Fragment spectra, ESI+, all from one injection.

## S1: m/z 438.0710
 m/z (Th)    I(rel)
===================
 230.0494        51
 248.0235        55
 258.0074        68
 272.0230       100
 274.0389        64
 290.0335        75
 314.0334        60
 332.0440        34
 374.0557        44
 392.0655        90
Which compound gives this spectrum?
Tentative formulas, best first: C15H20NO12S+ 0.08. Mass differences fit CH2O2 to 392.0655, CH2O2 + H2O to 374.0557, C6H12O6 to 258.0074. Retention 138 s.

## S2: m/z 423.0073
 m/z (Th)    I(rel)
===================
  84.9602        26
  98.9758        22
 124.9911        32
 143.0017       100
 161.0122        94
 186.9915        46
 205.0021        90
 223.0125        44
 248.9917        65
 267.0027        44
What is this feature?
Reads as metal adduct ion. Retention 52 s.

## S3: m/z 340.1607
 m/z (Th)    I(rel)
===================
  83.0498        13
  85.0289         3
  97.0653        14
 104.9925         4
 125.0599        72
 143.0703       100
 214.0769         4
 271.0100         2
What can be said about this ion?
Ion formula probably C13H26NO9+. Another ion of the same compound would help confirm this. Retention 88 s.
Peak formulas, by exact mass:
- 83.0498 = C5H7O+
- 97.0653 = C6H9O+
- 125.0599 = C7H9O2+
- 143.0703 = C7H11O3+

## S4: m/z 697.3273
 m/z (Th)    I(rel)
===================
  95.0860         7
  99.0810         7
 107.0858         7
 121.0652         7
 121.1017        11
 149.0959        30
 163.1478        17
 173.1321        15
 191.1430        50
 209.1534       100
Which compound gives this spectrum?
Ion formula probably C31H53O17+. Retention 180 s.
Peak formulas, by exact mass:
- 95.0860 = C7H11+
- 99.0810 = C6H11O+
- 107.0858 = C8H11+
- 121.0652 = C8H9O+
- 121.1017 = C9H13+
- 149.0959 = C10H13O+
- 163.1478 = C12H19+
- 173.1321 = C13H17+
- 191.1430 = C13H19O+
- 209.1534 = C13H21O2+

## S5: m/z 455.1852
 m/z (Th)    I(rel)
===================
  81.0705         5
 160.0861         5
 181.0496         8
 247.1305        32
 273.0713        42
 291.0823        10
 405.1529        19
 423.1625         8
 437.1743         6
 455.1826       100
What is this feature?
Fragments with one fitting formula: 81.0705 C6H9+. Retention 194 s.

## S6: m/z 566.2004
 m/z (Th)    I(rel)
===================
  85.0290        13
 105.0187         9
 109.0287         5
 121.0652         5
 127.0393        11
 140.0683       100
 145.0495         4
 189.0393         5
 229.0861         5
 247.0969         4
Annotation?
Fragments with one fitting formula: 127.0393 C6H7O3+, 105.0187 C3H5O4+, 85.0290 C4H5O2+. Retention 160 s.

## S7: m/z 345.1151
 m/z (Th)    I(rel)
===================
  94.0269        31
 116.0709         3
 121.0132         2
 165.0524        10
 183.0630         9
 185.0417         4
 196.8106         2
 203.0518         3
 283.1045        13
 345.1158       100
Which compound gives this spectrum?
Mass differences fit C6H10O5 to 183.0630, C6H12O6 to 165.0524. Fragments with one fitting formula: 116.0709 C5H10NO2+. Retention 83 s.

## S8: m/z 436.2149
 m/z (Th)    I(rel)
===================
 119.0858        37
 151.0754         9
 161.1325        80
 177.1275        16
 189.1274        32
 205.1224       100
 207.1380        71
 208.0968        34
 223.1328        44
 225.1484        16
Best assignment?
Tentative formulas, best first: C23H34NO5S+ 0.77. The first would be C23H33NO5S as [M+H]+. If C23H34NO5S+: fragments: 225.1484 C13H21O3+, 223.1328 C13H19O3+, 208.0968 C11H14NO3+, 207.1380 C13H19O2+, 205.1224 C13H17O2+, 189.1274 C13H17O+, 177.1275 C12H17O+, 161.1325 C12H17+, 151.0754 C9H11O2+, 119.0858 C9H11+. Retention 190 s.

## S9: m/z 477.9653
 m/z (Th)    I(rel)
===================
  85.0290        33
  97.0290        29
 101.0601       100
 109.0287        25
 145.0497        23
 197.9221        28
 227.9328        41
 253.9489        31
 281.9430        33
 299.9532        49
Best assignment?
Fragments with one fitting formula: 109.0287 C6H5O2+, 101.0601 C5H9O2+, 97.0290 C5H5O2+, 85.0290 C4H5O2+. Retention 48 s.

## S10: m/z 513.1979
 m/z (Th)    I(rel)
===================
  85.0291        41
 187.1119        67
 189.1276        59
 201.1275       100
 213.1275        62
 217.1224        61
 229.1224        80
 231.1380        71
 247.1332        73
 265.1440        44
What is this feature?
Tentative formulas, best first: C24H33O12+ 0.43. Fragments with one fitting formula: 85.0291 C4H5O2+. Retention 178 s.

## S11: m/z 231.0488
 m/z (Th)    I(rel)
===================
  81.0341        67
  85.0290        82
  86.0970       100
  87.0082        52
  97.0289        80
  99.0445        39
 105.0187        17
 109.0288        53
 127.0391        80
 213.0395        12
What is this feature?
Mass differences fit H2O to 213.0395. Fragments with one fitting formula: 127.0391 C6H7O3+, 109.0288 C6H5O2+, 105.0187 C3H5O4+, 99.0445 C5H7O2+, 97.0289 C5H5O2+, 87.0082 C3H3O3+, 85.0290 C4H5O2+, 81.0341 C5H5O+. Retention 88 s.

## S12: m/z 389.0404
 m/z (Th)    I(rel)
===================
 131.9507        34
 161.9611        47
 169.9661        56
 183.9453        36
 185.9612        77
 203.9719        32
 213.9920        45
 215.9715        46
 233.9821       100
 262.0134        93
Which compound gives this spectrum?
Reads as inorganic or metal-containing ion. Retention 83 s.

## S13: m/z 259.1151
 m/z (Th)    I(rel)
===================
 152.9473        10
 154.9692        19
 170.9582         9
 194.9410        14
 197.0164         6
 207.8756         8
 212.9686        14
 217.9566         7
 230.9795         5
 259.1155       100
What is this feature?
Ion formula probably C10H20NaO6+. Another ion of the same compound would help confirm this. Retention 97 s.

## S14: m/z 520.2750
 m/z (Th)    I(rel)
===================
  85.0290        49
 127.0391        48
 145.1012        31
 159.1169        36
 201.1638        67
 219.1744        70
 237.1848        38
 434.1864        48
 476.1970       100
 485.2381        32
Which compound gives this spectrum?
C24H42NO11+; most likely C24H38O11 as [M+NH4]+. No structure assigned. Retention 202 s.
Peak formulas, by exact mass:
- 85.0290 = C4H5O2+
- 127.0391 = C6H7O3+
- 145.1012 = C11H13+
- 159.1169 = C12H15+
- 201.1638 = C15H21+
- 219.1744 = C15H23O+
- 237.1848 = C15H25O2+
- 485.2381 = C24H37O10+ (H2O + NH3 lost)

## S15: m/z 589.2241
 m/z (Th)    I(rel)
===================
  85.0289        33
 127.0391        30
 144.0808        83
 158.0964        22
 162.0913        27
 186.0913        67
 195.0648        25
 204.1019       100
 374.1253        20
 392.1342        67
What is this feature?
Fragments with one fitting formula: 158.0964 C11H12N+, 144.0808 C10H10N+, 127.0391 C6H7O3+, 85.0289 C4H5O2+. Retention 205 s.

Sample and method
Source: Stachytarpheta cayennensis
Instrument: Q Exactive
Latitude and longitude as deposited: 21.62 N, 158.02 W
Material: plant
Method: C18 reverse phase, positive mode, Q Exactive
Extract: methanol-water (4:1)
Data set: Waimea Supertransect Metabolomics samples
